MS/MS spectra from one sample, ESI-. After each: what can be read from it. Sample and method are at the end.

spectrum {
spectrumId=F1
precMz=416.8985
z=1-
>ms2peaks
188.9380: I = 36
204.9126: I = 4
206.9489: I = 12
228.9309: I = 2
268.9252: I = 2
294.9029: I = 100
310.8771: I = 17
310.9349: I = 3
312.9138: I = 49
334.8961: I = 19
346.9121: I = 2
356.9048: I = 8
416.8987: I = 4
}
Reads as inorganic or metal-containing ion. Retention 18.3 min. Energy setting: 35.

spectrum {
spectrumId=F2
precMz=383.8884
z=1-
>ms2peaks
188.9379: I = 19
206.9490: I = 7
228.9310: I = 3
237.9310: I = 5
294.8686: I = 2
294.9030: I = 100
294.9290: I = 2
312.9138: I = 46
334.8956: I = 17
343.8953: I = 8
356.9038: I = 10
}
Reads as inorganic or metal-containing ion. Retention 18.4 min. Energy setting: 35.

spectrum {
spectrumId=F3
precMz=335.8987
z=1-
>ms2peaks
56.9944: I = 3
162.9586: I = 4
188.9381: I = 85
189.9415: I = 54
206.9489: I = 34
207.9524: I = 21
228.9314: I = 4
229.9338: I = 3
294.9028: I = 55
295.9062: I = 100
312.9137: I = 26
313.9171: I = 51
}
Reads as inorganic or metal-containing ion. Retention 18.4 min. Energy setting: 35.

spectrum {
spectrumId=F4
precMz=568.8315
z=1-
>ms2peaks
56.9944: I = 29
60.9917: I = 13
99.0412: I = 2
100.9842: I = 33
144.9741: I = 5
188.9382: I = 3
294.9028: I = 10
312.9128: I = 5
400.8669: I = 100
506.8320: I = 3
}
Reads as inorganic or metal-containing ion. Retention 18.4 min. Energy setting: 35.

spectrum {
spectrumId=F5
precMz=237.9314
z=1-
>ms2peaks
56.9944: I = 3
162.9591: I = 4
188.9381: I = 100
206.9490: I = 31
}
Reads as inorganic or metal-containing ion. Retention 18.5 min. Energy setting: 35.

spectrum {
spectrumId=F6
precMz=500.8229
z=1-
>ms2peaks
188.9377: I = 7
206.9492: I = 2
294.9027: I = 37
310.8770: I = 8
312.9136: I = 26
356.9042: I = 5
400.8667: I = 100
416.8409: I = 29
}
Reads as inorganic or metal-containing ion. Retention 18.7 min. Energy setting: 35.

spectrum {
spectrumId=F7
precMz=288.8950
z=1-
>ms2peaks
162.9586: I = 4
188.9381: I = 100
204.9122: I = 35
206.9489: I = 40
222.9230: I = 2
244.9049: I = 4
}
Reads as inorganic or metal-containing ion. Retention 18.8 min. Energy setting: 35.

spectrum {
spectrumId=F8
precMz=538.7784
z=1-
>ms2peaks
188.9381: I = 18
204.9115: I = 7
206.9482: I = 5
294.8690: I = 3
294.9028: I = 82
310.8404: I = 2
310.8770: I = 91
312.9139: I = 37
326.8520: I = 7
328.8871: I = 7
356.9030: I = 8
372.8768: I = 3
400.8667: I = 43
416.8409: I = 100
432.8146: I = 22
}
Reads as inorganic or metal-containing ion. Retention 18.8 min. Energy setting: 35.

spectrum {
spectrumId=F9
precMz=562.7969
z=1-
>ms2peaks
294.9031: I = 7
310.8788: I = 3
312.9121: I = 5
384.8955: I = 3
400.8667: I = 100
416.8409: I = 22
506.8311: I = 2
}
Reads as inorganic or metal-containing ion. Retention 18.8 min. Energy setting: 35.

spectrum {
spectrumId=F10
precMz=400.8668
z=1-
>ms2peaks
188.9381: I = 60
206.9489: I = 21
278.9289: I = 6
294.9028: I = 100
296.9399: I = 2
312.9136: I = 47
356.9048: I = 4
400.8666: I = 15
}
Reads as inorganic or metal-containing ion. Retention 18.8 min. Energy setting: 35.

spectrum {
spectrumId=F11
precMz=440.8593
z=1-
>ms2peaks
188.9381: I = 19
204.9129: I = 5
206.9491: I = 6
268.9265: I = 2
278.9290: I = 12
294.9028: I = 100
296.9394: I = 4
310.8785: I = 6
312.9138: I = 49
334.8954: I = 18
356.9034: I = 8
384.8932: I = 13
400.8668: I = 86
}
Reads as inorganic or metal-containing ion. Retention 18.9 min. Energy setting: 35.

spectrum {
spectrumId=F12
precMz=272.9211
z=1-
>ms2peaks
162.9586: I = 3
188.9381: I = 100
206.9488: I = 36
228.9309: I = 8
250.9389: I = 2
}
Reads as inorganic or metal-containing ion. Retention 18.9 min. Energy setting: 35.

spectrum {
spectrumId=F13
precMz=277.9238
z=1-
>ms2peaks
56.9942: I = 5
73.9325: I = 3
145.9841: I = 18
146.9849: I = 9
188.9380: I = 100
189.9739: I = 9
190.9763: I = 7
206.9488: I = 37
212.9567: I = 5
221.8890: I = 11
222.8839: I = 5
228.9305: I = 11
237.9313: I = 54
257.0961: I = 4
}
Reads as inorganic or metal-containing ion. Retention 19.0 min. Energy setting: 35.

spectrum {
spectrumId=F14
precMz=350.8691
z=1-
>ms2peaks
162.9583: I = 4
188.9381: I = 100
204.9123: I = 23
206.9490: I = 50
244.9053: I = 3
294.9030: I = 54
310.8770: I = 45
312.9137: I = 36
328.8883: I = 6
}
Reads as inorganic or metal-containing ion. Retention 19.0 min. Energy setting: 35.

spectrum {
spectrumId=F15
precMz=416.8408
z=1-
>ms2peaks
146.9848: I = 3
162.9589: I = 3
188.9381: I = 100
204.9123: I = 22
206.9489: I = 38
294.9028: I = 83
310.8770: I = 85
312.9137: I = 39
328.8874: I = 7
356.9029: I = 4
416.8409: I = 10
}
Reads as inorganic or metal-containing ion. Retention 19.0 min. Energy setting: 35.

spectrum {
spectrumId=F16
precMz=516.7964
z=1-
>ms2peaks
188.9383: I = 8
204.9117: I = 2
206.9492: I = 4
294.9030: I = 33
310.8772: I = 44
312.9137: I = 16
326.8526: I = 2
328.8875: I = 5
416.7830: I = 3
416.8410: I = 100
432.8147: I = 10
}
Reads as inorganic or metal-containing ion. Retention 19.0 min. Energy setting: 35.

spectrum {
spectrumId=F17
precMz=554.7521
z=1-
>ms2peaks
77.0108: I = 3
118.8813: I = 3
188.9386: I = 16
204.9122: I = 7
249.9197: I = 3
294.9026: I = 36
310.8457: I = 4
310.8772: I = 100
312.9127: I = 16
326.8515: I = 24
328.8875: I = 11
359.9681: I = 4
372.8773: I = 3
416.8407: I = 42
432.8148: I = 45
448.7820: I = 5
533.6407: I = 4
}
Reads as inorganic or metal-containing ion. Retention 19.0 min. Energy setting: 35.

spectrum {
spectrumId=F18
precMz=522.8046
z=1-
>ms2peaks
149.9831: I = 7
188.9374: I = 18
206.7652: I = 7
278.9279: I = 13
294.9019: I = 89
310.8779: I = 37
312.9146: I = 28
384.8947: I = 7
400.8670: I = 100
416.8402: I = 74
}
Reads as inorganic or metal-containing ion. Retention 19.1 min. Energy setting: 35.

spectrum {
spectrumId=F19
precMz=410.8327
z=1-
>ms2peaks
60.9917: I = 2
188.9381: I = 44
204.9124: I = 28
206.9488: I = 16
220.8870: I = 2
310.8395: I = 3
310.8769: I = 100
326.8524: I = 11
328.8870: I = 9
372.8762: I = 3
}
Reads as inorganic or metal-containing ion. Retention 19.1 min. Energy setting: 35.

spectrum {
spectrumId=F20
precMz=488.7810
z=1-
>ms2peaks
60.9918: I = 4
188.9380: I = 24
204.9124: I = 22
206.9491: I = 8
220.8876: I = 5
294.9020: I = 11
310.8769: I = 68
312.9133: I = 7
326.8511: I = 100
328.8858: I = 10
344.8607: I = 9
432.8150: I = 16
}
Reads as inorganic or metal-containing ion. Retention 19.2 min. Energy setting: 35.

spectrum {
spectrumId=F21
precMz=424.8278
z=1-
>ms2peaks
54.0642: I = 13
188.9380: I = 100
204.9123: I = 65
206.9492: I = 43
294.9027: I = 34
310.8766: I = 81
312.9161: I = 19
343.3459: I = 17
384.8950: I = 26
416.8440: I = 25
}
Reads as inorganic or metal-containing ion. Retention 19.2 min. Energy setting: 35.

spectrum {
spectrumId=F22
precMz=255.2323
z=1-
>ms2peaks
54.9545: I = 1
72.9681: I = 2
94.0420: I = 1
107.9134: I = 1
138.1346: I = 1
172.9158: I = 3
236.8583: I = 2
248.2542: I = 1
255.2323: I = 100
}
Composition C16H31O2-; not identified further. A better scan would help confirm this. Retention 19.5 min. Energy setting: 35.

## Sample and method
Organism or sample type: Mus musculus
Instrument: Thermo Q Exactive Orbitrap
Preparation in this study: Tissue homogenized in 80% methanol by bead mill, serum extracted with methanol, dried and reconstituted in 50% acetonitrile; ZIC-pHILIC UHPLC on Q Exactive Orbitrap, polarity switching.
Time: embryonic day 10
Genotype: Akita diabetic dam
Health: diabetic pregnancy (hyperglycemic)
Treatment: 13C-glucose infusion of dam for 3 hours
Material: fetal heart
Project: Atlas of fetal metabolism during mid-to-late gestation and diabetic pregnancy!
